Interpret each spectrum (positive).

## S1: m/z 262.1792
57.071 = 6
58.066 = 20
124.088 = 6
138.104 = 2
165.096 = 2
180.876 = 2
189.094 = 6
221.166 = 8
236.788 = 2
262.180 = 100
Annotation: Unknown. Retention time: 0.7 min.

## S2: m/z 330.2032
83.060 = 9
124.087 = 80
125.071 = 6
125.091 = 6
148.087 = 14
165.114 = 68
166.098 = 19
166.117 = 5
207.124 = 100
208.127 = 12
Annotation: Unassigned. Retention time: 0.7 min.

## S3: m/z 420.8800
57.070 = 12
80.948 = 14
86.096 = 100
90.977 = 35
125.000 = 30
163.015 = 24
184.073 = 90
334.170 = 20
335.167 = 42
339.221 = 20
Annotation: Likely inorganic or metal-containing ion. This scan alone may not settle the call. Retention time: 0.7 min.

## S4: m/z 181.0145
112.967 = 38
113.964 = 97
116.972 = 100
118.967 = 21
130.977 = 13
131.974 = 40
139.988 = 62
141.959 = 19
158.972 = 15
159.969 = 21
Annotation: Likely inorganic or metal-containing ion. Retention time: 0.7 min.

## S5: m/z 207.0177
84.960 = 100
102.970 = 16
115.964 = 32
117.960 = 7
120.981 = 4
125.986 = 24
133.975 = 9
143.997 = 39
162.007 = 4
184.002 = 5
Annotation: Likely inorganic or metal-containing ion. Retention time: 0.7 min.

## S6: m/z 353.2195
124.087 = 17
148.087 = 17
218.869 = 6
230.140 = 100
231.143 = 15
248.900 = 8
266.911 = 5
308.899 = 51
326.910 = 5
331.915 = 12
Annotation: Reads as magnesium adduct ion (MgC13H35N3O4S+). Retention time: 0.7 min.

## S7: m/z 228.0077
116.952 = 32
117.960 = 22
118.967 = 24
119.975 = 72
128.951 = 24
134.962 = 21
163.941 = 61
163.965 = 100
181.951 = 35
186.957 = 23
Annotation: Likely inorganic or metal-containing ion. Retention time: 0.7 min.

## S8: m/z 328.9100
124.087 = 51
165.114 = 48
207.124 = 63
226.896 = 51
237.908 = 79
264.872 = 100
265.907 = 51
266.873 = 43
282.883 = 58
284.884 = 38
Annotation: Likely inorganic or metal-containing ion. Retention time: 0.8 min.

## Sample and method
MS platform: Q Exactive
Preparation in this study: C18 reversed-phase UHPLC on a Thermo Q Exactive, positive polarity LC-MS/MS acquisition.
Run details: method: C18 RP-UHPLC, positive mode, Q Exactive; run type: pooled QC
Project: ONR HumanStudy
